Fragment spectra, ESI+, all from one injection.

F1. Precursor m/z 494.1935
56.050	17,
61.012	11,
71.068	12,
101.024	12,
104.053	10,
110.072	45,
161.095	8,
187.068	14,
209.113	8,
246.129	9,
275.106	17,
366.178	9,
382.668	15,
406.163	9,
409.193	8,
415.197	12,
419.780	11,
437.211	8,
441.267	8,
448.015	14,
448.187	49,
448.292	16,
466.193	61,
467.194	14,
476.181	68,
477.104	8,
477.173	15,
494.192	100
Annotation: Mass differences fit H2O to 476.181, CH2O2 to 448.187. By mass alone: 101.024 C4H5O3+, 56.050 C3H6N+. No confident formula. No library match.

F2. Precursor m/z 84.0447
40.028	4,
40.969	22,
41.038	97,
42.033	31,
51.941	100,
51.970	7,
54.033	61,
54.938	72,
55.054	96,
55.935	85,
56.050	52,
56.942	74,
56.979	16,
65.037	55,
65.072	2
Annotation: Best ion formula, uncertain: C4H6NO+. The call may need more than this one scan. Some main peaks are unassigned, so the spectrum may be mixed.

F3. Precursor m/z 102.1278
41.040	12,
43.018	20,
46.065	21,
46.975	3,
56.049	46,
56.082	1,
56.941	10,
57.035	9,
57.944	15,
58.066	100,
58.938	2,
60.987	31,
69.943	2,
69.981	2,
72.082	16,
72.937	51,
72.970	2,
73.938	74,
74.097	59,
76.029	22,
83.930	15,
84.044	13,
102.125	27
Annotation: Likely formula C6H15N ([M+H]+, ion C6H16N+).

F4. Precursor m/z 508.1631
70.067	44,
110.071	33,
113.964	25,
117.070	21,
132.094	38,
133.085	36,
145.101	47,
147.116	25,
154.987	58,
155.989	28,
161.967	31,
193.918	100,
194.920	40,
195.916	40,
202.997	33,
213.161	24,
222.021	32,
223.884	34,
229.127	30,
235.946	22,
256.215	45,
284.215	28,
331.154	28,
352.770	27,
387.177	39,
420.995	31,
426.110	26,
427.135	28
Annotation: By mass alone: 147.116 C11H15+, 145.101 C11H13+, 117.070 C9H9+. No confident formula. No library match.

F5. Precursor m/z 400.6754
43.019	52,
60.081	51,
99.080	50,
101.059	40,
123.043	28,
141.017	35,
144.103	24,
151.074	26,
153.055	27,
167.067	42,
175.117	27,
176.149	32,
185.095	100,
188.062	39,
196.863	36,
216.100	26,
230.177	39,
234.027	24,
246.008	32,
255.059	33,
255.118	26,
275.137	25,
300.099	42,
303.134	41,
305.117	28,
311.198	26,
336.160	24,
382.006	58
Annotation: By mass alone: 60.081 C3H10N+, 43.019 C2H3O+. No confident formula. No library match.

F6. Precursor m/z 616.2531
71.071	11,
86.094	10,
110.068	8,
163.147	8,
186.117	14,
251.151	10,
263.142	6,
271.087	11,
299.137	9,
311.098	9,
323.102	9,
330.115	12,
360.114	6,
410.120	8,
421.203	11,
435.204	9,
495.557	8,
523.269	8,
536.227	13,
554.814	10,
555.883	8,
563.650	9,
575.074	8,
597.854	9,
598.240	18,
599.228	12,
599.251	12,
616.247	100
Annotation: Mass differences fit NH3 to 599.228, H2O to 598.240. Candidate ion formulas, none certain: C28H43NO12P+, score 0.40. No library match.

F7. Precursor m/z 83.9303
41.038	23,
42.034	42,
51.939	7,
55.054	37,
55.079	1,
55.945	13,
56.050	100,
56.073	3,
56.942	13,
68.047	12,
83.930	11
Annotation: No confident formula. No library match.

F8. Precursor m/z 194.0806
55.934	7,
58.065	41 = C3H8N+,
72.938	9,
79.054	16 = C6H7+,
91.054	21 = C7H7+,
92.053	5,
94.063	19,
95.049	11 = C6H7O+ (C4H5NO2 lost),
96.081	100 = C6H10N+ (C4H2O3 lost),
106.070	7,
107.047	28,
107.088	4,
119.083	11,
120.079	10,
124.071	31,
131.903	18,
131.932	11,
134.059	34 = C8H8NO+ (C2H4O2 lost),
134.889	12,
135.022	12,
135.042	46,
136.100	4,
148.110	4,
152.069	72 = C8H10NO2+ (C2H2O lost),
152.903	30,
165.899	7,
167.034	4,
180.912	11
Annotation: Likely formula C10H11NO3 ([M+H]+, ion C10H12NO3+).

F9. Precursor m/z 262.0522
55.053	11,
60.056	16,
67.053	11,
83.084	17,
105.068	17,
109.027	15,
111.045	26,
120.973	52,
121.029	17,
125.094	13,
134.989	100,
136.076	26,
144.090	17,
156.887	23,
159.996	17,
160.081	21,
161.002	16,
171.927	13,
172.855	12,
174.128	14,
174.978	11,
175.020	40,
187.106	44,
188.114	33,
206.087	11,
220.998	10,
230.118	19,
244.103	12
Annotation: By mass alone: 111.045 C6H7O2+. No confident formula. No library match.

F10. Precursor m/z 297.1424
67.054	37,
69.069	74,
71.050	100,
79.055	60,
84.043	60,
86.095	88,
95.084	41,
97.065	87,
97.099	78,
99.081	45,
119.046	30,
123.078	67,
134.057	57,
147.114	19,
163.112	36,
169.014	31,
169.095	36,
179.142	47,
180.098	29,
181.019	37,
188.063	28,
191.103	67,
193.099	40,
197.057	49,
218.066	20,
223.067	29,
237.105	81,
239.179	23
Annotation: By mass alone: 97.065 C6H9O+, 69.069 C5H9+, 67.054 C5H7+. No confident formula. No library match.

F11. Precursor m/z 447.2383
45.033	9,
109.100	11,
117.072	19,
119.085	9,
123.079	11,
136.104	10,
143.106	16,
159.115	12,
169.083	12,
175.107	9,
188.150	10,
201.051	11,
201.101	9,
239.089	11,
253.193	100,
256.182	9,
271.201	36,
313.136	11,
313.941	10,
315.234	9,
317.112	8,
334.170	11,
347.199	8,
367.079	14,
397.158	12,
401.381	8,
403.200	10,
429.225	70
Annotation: Mass differences fit H2O to 429.225. By mass alone: 119.085 C9H11+, 45.033 C2H5O+. No confident formula. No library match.

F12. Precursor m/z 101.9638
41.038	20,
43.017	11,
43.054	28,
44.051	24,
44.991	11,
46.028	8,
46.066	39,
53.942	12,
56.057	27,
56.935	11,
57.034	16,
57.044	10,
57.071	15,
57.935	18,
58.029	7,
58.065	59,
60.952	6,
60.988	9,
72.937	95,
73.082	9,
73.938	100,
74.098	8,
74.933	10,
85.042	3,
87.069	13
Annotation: No confident formula. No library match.

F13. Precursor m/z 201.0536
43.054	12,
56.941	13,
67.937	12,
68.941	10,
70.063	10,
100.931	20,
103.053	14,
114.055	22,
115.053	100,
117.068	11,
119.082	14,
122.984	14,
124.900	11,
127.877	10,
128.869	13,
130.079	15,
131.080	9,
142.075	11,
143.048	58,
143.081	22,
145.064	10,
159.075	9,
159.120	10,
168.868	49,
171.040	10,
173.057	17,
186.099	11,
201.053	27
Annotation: Best ion formula, uncertain: C12H9O3+. The call may need more than this one scan. Some main peaks are unassigned, so the spectrum may be mixed.

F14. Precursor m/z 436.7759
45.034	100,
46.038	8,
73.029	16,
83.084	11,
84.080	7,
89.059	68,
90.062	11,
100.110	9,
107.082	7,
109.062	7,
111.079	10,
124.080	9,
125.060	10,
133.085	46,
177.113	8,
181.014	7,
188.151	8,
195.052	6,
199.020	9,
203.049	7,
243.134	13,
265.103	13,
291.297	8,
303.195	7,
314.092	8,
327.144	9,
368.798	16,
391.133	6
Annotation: By mass alone: 125.060 C7H9O2+, 89.059 C4H9O2+, 84.080 C5H10N+, 83.084 C6H11+, 73.029 C3H5O2+, 45.034 C2H5O+. No confident formula. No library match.

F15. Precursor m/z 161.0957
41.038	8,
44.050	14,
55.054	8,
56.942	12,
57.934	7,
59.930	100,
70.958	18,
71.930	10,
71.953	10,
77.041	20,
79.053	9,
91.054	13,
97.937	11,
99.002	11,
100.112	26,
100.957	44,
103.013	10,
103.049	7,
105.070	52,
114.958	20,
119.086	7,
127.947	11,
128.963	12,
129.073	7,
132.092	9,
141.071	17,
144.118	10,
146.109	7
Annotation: Best ion formula, uncertain: C11H13O+. Some main peaks are unassigned, so the spectrum may be mixed.

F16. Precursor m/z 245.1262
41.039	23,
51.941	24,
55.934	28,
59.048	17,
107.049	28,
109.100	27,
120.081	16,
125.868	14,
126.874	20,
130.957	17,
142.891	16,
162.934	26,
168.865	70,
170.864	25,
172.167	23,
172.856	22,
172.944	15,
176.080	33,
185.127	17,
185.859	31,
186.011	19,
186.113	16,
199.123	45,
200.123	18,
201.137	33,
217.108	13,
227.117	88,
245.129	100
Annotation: Mass differences fit CO2 to 201.137. By mass alone: 120.081 C8H10N+, 59.048 C3H7O+, 41.039 C3H5+. No confident formula. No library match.

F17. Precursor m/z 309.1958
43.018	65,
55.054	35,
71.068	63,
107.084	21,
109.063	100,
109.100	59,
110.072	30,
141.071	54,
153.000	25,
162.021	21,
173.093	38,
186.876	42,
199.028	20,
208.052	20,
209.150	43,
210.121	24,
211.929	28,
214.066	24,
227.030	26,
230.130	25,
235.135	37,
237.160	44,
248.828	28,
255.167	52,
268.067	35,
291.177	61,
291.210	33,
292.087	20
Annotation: By mass alone: 55.054 C4H7+, 43.018 C2H3O+. No confident formula. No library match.

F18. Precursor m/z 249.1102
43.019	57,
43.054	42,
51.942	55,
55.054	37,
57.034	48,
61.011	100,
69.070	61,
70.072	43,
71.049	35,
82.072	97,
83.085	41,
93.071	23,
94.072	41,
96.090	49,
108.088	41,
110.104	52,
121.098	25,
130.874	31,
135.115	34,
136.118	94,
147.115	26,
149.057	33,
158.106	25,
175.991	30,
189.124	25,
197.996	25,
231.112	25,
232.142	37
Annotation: Best ion formula, uncertain: C12H18NaO4+. The call may need more than this one scan. Some main peaks are unassigned, so the spectrum may be mixed.

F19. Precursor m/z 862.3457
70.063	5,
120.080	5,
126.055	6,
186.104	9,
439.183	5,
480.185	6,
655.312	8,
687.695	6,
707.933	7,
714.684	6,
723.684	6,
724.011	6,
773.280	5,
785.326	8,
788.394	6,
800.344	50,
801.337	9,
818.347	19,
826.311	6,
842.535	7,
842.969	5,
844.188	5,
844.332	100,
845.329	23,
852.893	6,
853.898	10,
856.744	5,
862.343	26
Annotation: Mass differences fit H2O to 844.332. By mass alone: 126.055 C6H8NO2+. No confident formula. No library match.

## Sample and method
Sample origin: Homo sapiens
Acquired on: 6545 Q-TOF LC/MS
Study: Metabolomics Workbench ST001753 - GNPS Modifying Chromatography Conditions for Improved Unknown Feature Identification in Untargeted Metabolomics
